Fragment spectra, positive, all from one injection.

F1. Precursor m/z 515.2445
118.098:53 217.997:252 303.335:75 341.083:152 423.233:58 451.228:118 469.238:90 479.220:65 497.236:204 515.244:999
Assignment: Losses from the precursor: H2O to 497.236. Fragments with one fitting formula: 118.098 C4H12N3O+. No formula scored well. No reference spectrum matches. RT = 1.6 min

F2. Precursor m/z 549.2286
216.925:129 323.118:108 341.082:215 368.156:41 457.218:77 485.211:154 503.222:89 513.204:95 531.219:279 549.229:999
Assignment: Losses from the precursor: H2O to 531.219. No formula scored well. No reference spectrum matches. RT = 1.9 min

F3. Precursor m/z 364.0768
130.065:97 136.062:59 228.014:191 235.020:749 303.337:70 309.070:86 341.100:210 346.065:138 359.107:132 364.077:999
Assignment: Fragments with one fitting formula: 136.062 C5H6N5+, 130.065 C9H8N+. Formula candidates: C15H19BrN5O+, score 0.26. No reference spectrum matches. RT = 2.1 min

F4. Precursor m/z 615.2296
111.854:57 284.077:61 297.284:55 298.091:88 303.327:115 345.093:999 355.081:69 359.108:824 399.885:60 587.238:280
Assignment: Losses from the precursor: CO to 587.238. Formula candidates: C29H35N4O11+, score 0.09. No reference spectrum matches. RT = 2.2 min

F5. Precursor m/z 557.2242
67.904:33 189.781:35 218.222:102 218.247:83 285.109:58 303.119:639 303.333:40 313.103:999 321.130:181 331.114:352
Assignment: Formula candidates: C27H33N4O9+, score 0.14. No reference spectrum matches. RT = 1.9 min

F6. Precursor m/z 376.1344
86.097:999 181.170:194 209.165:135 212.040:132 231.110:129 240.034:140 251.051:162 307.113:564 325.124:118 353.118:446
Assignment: Fragments with one fitting formula: 86.097 C5H12N+. Possible markers: 86.097 (leucine or isoleucine immonium). No formula scored well. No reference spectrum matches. RT = 2.4 min

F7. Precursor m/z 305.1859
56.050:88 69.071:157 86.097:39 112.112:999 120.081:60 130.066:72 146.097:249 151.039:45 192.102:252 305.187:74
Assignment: Tentative composition C17H25N2O3+. Confidence 0.78. RT = 2.2 min.
Fragment ions: 305.187 C17H25N2O3+ precursor; 192.102 C11H14NO2+; 151.039 C8H7O3+; 146.097 C10H12N+; 130.066 C9H8N+; 120.081 C8H10N+; 112.112 C7H14N+; 69.071 C5H9+; 56.050 C3H6N+
Ranked candidates: Ethylaminobenzylmethylcarbonyl group, CCCCC(C(=O)O)N1CCNC(Cc2ccccc2)C1=O as [M+H]+, p=22%; CC(C)CC(NCCNC(Cc1ccccc1)C(=O)O)C(=O)O as [M+H-H2O]+ (in silico), p=4%; none of these, p=74%

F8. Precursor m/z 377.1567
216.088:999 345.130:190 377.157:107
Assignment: Likely COC(=O)NC(CCc1c(C)nc2n(C)c3nc[nH]c3c(=O)n12)C(=O)OC (C16H20N6O5, [M+H]+). Confidence 0.74. RT = 1.6 min.
Ranked candidates for C16H20N6O5 [M+H]+: COC(=O)NC(CCc1c(C)nc2n(C)c3nc[nH]c3c(=O)n12)C(=O)OC, p=74%; none of these, p=26%

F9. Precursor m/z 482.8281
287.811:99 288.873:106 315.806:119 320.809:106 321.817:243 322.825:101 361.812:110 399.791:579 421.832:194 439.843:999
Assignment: Likely inorganic or metal-containing ion. Confidence 0.80. RT = 1.9 min

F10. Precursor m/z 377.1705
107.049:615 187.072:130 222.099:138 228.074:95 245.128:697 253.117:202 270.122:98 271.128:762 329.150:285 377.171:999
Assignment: Ion C19H25N2O6+, likely [M+H]+ of C19H24N2O6; structure open. Confidence 0.87. RT = 1.9 min.
Fragment ions: 377.171 C19H25N2O6+ precursor; 329.150 C18H21N2O4+ loss of CH4O2; 270.122 C12H18N2O5+•; 245.128 C14H17N2O2+; 228.074 C9H12N2O5+•; 187.072 C7H11N2O4+; 107.049 C7H7O+

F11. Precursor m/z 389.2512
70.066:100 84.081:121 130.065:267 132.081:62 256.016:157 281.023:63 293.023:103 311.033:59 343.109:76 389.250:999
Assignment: Fragments with one fitting formula: 132.081 C9H10N+, 130.065 C9H8N+, 84.081 C5H10N+, 70.066 C4H8N+. Possible markers: 130.065 (indole methylene), 84.081 (lysine or pipecolate immonium), 70.066 (proline immonium). No formula scored well. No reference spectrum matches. RT = 2.3 min

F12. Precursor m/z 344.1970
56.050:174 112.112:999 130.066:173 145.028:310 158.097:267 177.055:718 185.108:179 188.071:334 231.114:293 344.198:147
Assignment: Ion C19H26N3O3+, likely [M+H]+ of C19H25N3O3; structure open. Confidence 0.88. RT = 2.3 min.
Fragment ions: 344.198 C19H26N3O3+ precursor; 231.114 C13H15N2O2+; 188.071 C11H10NO2+; 185.108 C12H13N2+; 177.055 C10H9O3+; 158.097 C11H12N+; 145.028 C9H5O2+; 130.066 C9H8N+; 112.112 C7H14N+; 56.050 C3H6N+

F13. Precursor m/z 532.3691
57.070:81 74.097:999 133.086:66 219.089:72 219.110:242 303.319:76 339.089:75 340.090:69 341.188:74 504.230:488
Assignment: Fragments with one fitting formula: 133.086 C6H13O3+, 74.097 C4H12N+, 57.070 C4H9+. No formula scored well. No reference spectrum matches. RT = 1.6 min

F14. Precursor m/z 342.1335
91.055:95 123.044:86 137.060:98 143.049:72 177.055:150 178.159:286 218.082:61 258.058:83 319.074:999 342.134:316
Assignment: Fragments with one fitting formula: 143.049 C10H7O+, 123.044 C7H7O2+, 91.055 C7H7+. No formula scored well. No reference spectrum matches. RT = 2.2 min

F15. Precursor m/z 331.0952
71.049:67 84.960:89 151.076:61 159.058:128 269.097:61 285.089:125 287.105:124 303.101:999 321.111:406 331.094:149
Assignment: Losses from the precursor: CO to 303.101, CH2O2 to 285.089. Fragments with one fitting formula: 151.076 C9H11O2+, 71.049 C4H7O+. No formula scored well. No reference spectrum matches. RT = 2.0 min

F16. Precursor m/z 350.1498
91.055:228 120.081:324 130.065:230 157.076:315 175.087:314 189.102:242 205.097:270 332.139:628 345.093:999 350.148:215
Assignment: Ion C20H20N3O3+, likely [M+H]+ of C20H19N3O3; structure open. Confidence 0.99. RT = 2.2 min.
Fragment ions: 350.148 C20H20N3O3+ precursor; 205.097 C11H13N2O2+; 189.102 C11H13N2O+; 175.087 C10H11N2O+; 157.076 C10H9N2+; 130.065 C9H8N+; 120.081 C8H10N+; 91.055 C7H7+
Ranked candidates for C20H19N3O3 [M+H]+: O=C1NC(Cc2ccccc2)C(=O)N2C1CC1(O)c3ccccc3NC21, p=44%; none of these, p=56%

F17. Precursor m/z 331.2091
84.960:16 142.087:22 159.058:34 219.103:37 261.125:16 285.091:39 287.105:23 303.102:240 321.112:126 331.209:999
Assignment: Fragments with one fitting formula: 142.087 C7H12NO2+. No formula scored well. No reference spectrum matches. RT = 2.0 min

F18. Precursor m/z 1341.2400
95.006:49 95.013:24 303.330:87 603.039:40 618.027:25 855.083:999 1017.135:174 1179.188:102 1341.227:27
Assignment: Losses from the precursor: C6H10O5 to 1179.188, C12H20O10 to 1017.135. No formula scored well. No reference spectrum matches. RT = 2.1 min

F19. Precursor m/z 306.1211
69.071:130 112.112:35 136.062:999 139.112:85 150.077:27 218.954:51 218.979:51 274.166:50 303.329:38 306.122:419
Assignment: Fragments with one fitting formula: 139.112 C9H15O+, 136.062 C5H6N5+. Possible markers: 136.062 (protonated adenine). No formula scored well. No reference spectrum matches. RT = 2.0 min

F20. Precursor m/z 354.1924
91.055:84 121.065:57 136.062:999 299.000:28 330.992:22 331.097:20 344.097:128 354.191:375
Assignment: Formula candidates: C19H24N5O2+, score 0.71. If right, neutral C19H23N5O2, [M+H]+. Under C19H24N5O2+: main product ions: 136.062 C5H6N5+, 121.065 C8H9O+, 91.055 C7H7+. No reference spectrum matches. RT = 2.2 min

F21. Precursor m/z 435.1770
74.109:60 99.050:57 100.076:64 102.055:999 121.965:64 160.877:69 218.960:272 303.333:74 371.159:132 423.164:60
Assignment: Fragments with one fitting formula: 102.055 C4H8NO2+, 100.076 C5H10NO+. No formula scored well. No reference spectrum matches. RT = 2.3 min

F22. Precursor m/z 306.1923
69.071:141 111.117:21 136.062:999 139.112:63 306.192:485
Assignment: Formula candidates: C15H24N5O2+, score 0.71. If right, neutral C15H23N5O2, [M+H]+. Under C15H24N5O2+: fragment formulas: 139.112 C9H15O+, 136.062 C5H6N5+, 69.071 C5H9+. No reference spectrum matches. RT = 2.3 min

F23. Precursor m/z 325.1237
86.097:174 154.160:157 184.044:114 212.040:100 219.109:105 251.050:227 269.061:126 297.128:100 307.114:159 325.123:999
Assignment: Losses from the precursor: H2O to 307.114, CO to 297.128, C4H8 to 269.061. Fragments with one fitting formula: 86.097 C5H12N+. Possible markers: 86.097 (leucine or isoleucine immonium). No formula scored well. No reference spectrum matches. RT = 2.3 min

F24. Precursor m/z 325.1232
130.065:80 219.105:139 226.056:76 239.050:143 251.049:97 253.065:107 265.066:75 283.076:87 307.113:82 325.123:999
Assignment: Losses from the precursor: H2O to 307.113, C3H6 to 283.076. Fragments with one fitting formula: 130.065 C9H8N+. Possible markers: 130.065 (indole methylene). No formula scored well. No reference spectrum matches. RT = 2.0 min

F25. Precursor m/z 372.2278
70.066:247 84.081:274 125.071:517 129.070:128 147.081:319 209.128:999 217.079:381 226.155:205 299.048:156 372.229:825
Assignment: Ion C21H30N3O3+, likely [M+H]+ of C21H29N3O3; structure open. Confidence 0.76. RT = 1.8 min.
Fragment ions: 372.229 C21H30N3O3+ precursor; 226.155 C11H20N3O2+; 209.128 C11H17N2O2+; 147.081 C10H11O+; 129.070 C10H9+; 125.071 C6H9N2O+; 84.081 C5H10N+; 70.066 C4H8N+

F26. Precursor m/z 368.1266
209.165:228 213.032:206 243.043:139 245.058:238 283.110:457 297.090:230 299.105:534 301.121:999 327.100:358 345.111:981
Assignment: Likely iron adduct ion: FeC15H26N3O4+. Confidence 0.84. RT = 2.4 min

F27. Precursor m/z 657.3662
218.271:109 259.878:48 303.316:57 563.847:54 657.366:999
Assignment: Tentative composition C28H58NaO15+. Another ion of the same compound would help confirm this. RT = 2.0 min

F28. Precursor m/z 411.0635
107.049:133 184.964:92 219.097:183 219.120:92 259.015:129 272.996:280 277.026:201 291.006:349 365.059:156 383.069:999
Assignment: Losses from the precursor: CO to 383.069, CH2O2 to 365.059. Fragments with one fitting formula: 107.049 C7H7O+. No formula scored well. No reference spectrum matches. RT = 2.0 min

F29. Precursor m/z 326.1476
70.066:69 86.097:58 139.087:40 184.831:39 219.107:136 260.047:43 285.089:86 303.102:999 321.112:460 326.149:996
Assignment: Fragments with one fitting formula: 86.097 C5H12N+, 70.066 C4H8N+. No formula scored well. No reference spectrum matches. RT = 2.2 min

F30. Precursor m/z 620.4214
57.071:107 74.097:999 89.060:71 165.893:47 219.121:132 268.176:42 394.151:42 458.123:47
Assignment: Fragments with one fitting formula: 89.060 C4H9O2+, 74.097 C4H12N+. No formula scored well. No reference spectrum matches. RT = 1.7 min

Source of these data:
Source: Staphylococcus
MS platform: Q Exactive HF
Preparation in this study: Butanol extraction of culture supernatant; LC-MS/MS on Q Exactive HF.
Dataset: Staphylococcus epidermidis antimicrobial peptides and heterologous BGC knockout
